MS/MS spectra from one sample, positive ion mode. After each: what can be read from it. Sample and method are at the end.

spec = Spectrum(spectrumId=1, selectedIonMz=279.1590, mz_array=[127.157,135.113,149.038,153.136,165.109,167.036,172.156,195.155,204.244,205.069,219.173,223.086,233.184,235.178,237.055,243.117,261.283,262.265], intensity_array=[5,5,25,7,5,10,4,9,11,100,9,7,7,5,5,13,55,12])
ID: Ion formula C16H23O4+; adduct and structure open. A better scan would help confirm this. Some main peaks are unassigned, so the spectrum may be mixed. It comes off at 1539 s.

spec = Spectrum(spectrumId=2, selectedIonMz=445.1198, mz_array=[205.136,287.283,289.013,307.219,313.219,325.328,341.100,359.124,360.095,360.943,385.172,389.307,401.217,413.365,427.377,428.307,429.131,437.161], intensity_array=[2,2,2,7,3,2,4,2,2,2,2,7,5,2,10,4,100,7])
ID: Likely siloxane background ion. A better scan would help confirm this. It comes off at 1543 s.

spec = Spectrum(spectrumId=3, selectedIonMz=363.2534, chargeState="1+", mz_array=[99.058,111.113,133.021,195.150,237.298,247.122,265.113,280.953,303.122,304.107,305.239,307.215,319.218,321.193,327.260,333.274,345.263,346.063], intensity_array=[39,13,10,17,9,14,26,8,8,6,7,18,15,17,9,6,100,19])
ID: Tentative composition C22H35O4+. A better scan would help confirm this. Some main peaks are unassigned, so the spectrum may be mixed. It comes off at 1548 s.

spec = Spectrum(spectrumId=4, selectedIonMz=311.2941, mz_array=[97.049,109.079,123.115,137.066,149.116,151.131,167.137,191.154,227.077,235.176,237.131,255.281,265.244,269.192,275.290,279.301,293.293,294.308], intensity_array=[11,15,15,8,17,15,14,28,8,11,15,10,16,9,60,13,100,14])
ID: Ion formula C20H39O2+; adduct and structure open. A better scan would help confirm this. Some main peaks are unassigned, so the spectrum may be mixed. It comes off at 1551 s.

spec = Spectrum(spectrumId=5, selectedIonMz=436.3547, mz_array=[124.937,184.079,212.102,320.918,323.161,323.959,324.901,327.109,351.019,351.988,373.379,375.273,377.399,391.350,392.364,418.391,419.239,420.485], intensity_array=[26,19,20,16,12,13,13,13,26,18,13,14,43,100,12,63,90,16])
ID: Ion formula C23H51NO4P+; adduct and structure open. A better scan would help confirm this. It comes off at 1552 s.

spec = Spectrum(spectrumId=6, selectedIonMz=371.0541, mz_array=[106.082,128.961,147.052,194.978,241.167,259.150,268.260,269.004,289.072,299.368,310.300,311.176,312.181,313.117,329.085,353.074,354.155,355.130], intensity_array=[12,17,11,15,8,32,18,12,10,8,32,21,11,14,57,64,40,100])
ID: Likely metal adduct ion. A better scan would help confirm this. It comes off at 1553 s.

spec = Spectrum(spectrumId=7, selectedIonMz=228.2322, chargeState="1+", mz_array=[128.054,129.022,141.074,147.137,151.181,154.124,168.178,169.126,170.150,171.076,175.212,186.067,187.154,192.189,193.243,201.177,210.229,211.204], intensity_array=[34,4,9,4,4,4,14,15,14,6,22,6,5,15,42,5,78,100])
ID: Tentative composition C14H30NO+. A better scan would help confirm this. It comes off at 1557 s.

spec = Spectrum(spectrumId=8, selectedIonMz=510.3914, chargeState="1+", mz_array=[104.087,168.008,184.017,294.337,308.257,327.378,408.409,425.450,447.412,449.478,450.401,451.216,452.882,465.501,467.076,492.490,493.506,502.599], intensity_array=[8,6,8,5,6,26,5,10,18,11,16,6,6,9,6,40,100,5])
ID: Tentative composition C26H57NO6P+. It comes off at 1559 s.

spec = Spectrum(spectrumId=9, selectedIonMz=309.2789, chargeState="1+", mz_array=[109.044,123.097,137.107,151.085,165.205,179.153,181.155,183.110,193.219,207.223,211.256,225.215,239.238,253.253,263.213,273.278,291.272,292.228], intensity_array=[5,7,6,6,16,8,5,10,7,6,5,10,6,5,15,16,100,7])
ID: Tentative composition C20H37O2+. It comes off at 1563 s.

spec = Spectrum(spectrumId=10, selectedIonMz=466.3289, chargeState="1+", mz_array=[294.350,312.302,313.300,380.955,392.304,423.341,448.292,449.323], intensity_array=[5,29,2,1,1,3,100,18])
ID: Ion formula C23H49NO6P+; adduct and structure open. A better scan would help confirm this. It comes off at 1568 s.

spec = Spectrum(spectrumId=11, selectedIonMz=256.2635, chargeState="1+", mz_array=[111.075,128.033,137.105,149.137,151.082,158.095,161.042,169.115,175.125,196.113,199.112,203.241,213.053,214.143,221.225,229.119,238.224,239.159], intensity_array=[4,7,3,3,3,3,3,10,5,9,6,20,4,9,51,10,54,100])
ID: Tentative composition C16H34NO+. A better scan would help confirm this. It comes off at 1569 s.

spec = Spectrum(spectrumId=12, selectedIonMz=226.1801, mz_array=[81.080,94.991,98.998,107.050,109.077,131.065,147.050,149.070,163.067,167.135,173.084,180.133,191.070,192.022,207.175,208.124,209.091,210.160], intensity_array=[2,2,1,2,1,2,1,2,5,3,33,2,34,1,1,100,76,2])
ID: Ion formula C13H24NO2+; adduct and structure open. A better scan would help confirm this. Some main peaks are unassigned, so the spectrum may be mixed. It comes off at 1575 s.

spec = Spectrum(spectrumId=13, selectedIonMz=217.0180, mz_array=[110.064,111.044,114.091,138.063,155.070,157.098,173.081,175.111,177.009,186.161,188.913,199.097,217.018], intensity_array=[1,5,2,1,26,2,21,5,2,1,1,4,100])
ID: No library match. No confident formula. Low-mass fragments fit 111.044 C6H7O2+. It comes off at 1577 s.

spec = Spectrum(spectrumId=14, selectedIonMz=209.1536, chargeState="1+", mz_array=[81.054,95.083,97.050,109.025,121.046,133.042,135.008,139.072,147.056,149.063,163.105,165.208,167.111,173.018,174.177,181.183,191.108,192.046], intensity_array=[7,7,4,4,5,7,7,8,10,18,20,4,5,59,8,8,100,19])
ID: Ion formula C13H21O2+; adduct and structure open. A better scan would help confirm this. Some main peaks are unassigned, so the spectrum may be mixed. It comes off at 1581 s.

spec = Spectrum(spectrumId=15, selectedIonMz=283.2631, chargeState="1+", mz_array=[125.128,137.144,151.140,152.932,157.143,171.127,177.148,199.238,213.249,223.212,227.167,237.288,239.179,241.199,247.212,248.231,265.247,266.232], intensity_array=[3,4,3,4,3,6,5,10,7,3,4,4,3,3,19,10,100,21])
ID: Tentative composition C18H35O2+. Some main peaks are unassigned, so the spectrum may be mixed. It comes off at 1586 s.

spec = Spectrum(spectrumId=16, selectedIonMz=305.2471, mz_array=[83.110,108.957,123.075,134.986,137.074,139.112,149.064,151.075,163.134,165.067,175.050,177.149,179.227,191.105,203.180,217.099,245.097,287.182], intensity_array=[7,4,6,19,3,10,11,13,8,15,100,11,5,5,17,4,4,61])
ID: Tentative composition C20H33O2+. Some main peaks are unassigned, so the spectrum may be mixed. It comes off at 1587 s.

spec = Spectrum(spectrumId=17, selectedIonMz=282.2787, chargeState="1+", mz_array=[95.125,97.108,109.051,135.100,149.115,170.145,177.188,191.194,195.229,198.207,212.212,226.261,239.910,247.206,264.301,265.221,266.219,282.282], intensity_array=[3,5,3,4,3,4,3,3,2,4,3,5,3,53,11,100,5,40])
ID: Tentative composition C18H36NO+. Some main peaks are unassigned, so the spectrum may be mixed. It comes off at 1590 s.

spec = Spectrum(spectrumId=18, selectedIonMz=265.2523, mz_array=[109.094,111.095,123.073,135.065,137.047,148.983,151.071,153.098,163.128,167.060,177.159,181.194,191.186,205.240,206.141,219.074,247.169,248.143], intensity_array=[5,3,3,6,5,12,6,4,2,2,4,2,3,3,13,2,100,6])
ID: Tentative composition C18H33O+. This ion alone may not settle the call. Some main peaks are unassigned, so the spectrum may be mixed. It comes off at 1594 s.

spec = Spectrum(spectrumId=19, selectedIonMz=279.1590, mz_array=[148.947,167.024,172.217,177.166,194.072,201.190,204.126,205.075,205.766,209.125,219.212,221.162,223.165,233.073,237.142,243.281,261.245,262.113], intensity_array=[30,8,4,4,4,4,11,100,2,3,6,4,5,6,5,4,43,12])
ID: Ion formula C16H23O4+; adduct and structure open. A better scan would help confirm this. Some main peaks are unassigned, so the spectrum may be mixed. It comes off at 1601 s.

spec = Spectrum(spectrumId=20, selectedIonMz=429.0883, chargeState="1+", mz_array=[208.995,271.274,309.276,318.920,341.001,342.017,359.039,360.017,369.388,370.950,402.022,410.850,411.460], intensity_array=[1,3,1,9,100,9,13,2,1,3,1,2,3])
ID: Likely siloxane background ion. A better scan would help confirm this. It comes off at 1608 s.

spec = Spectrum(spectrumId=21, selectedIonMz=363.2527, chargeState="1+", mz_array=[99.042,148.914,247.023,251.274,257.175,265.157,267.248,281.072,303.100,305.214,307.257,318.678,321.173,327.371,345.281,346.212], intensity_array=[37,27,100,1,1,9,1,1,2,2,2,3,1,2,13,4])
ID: Ion formula C22H35O4+; adduct and structure open. A better scan would help confirm this. Some main peaks are unassigned, so the spectrum may be mixed. It comes off at 1610 s.

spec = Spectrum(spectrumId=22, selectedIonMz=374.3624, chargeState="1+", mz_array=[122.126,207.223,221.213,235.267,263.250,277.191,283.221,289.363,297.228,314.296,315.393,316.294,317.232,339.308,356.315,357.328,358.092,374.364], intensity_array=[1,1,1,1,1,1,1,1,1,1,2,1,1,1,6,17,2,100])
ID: Ion formula C22H48NO3+; adduct and structure open. A better scan would help confirm this. It comes off at 1612 s.

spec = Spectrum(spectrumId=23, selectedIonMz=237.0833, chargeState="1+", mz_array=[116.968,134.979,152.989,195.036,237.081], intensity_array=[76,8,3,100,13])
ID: Reads as calcium adduct ion (CaC8H21O3S+). It comes off at 1620 s.

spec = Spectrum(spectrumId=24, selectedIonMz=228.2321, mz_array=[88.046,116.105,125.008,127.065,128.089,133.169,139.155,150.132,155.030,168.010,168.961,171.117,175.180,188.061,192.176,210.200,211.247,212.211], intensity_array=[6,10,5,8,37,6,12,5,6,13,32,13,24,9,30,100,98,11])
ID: Tentative composition C14H30NO+. A better scan would help confirm this. Some main peaks are unassigned, so the spectrum may be mixed. It comes off at 1622 s.

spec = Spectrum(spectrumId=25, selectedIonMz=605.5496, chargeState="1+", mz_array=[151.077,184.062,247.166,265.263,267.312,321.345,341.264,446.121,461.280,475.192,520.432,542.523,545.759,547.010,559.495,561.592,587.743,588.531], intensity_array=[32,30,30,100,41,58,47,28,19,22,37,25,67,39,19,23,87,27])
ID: Ion formula C39H73O4+; adduct and structure open. A better scan would help confirm this. It comes off at 1623 s.

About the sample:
Species: Homo sapiens
MS platform: LTQ Orbitrap Velos
Time: 0 hours
Method: lipidomics, positive mode
Material: Calu-3 2B4 cells
Treatment: MERS-CoV delta35 mutant infection
Dataset: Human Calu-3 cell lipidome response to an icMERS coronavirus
